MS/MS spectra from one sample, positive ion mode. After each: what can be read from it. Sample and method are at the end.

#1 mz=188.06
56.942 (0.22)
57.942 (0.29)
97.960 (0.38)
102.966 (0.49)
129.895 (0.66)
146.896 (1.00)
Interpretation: Likely inorganic or metal-containing ion. Elutes at 0.7 min.

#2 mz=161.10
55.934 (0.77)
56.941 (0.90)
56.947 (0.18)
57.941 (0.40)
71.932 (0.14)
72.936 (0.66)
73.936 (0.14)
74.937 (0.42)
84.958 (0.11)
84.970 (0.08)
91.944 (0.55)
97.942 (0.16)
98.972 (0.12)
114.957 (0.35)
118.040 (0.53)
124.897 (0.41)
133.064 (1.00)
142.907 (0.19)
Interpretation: Likely inorganic or metal-containing ion. Elutes at 0.7 min.

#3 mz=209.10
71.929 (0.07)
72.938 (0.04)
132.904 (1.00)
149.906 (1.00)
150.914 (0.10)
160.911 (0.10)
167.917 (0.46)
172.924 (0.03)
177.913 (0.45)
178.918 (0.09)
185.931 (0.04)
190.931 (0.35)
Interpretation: Likely inorganic or metal-containing ion. Elutes at 0.7 min.

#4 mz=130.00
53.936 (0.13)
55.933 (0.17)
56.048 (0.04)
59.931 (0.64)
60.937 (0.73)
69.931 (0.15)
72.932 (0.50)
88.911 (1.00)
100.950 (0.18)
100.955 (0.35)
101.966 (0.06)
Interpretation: Likely inorganic or metal-containing ion. Elutes at 0.7 min.

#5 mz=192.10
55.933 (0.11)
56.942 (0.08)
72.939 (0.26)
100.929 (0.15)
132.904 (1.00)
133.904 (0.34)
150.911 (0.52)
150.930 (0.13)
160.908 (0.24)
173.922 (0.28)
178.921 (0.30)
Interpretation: Likely inorganic or metal-containing ion. Elutes at 0.7 min.

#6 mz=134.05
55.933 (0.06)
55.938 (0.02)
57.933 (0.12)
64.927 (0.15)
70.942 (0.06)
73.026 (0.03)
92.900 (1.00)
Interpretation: Likely inorganic or metal-containing ion. Elutes at 0.7 min.

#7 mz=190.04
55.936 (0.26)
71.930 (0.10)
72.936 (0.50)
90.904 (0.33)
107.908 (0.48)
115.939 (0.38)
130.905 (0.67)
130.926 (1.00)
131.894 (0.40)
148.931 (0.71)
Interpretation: Likely inorganic or metal-containing ion. A better scan would help confirm this. Elutes at 0.7 min.

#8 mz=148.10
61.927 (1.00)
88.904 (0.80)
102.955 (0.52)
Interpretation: Likely inorganic or metal-containing ion. A better scan would help confirm this. Elutes at 0.7 min.

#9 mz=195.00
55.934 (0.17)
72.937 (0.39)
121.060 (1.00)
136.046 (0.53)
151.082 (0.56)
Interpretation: Likely inorganic or metal-containing ion. A better scan would help confirm this. Elutes at 0.7 min.

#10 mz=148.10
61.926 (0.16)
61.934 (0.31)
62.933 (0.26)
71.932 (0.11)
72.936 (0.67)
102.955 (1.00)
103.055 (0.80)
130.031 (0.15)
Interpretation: Likely inorganic or metal-containing ion. Elutes at 0.7 min.

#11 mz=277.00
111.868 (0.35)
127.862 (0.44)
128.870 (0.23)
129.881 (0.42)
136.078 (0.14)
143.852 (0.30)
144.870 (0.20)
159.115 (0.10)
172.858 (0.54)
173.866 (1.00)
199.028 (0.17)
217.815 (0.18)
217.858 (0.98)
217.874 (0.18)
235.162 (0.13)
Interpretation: Likely inorganic or metal-containing ion. Elutes at 0.7 min.

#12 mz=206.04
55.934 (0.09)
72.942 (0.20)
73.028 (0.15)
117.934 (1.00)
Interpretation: Likely inorganic or metal-containing ion. A better scan would help confirm this. Elutes at 0.7 min.

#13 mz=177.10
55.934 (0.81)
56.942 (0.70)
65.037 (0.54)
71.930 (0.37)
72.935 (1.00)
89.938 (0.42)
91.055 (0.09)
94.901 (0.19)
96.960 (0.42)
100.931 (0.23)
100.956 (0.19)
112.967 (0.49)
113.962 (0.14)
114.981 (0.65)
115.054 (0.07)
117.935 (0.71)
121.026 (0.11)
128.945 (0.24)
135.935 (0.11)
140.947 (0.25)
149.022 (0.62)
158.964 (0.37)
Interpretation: Likely inorganic or metal-containing ion. Elutes at 0.7 min.

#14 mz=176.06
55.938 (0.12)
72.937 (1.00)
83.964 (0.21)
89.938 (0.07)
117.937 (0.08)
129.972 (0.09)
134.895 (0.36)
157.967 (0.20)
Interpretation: Likely inorganic or metal-containing ion. A better scan would help confirm this. Elutes at 0.7 min.

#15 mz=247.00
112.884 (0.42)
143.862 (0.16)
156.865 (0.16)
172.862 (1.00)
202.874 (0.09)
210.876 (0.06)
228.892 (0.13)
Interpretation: Likely inorganic or metal-containing ion. A better scan would help confirm this. Elutes at 0.7 min.

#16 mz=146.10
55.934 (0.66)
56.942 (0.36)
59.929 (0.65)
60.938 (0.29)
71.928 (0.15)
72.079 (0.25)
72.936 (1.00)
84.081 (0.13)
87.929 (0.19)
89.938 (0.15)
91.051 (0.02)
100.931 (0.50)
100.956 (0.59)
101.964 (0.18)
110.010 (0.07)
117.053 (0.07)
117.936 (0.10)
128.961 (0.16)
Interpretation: Likely inorganic or metal-containing ion. Elutes at 0.8 min.

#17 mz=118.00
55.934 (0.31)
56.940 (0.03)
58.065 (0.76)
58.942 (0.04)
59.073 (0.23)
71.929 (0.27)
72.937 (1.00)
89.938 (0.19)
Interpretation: Likely inorganic or metal-containing ion. Elutes at 0.7 min.

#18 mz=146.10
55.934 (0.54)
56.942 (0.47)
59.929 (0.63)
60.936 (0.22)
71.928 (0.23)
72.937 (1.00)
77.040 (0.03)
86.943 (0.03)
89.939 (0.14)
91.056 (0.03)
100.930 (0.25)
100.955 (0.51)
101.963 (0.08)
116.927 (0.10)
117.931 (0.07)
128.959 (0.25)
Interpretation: Likely inorganic or metal-containing ion. Elutes at 0.7 min.

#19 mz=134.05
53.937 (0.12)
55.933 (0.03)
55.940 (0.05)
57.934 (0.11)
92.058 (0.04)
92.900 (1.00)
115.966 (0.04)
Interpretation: Likely inorganic or metal-containing ion. Elutes at 0.7 min.

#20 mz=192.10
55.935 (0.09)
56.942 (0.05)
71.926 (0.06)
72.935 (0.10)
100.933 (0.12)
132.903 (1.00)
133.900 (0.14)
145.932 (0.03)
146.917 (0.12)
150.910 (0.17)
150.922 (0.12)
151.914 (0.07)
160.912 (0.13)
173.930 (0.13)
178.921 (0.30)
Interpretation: Likely inorganic or metal-containing ion. Elutes at 0.7 min.

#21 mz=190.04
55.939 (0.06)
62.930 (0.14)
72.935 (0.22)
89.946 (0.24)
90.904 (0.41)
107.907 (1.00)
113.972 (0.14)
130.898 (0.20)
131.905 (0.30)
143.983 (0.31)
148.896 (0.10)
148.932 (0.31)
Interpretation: Likely inorganic or metal-containing ion. A better scan would help confirm this. Elutes at 0.7 min.

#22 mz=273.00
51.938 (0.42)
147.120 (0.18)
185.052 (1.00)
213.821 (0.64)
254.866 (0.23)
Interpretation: Likely inorganic or metal-containing ion. A better scan would help confirm this. Elutes at 0.7 min.

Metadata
Organism: Mus musculus
Acquired on: ABI Sciex 5600 TripleTOF
Run details: material: serum; genotype: wild type; treatment: none (chow diet); chromatography: Reversed phase; ACQUITY UPLC BEH C18 (100 x 2.1mm,1.7um)
Dataset: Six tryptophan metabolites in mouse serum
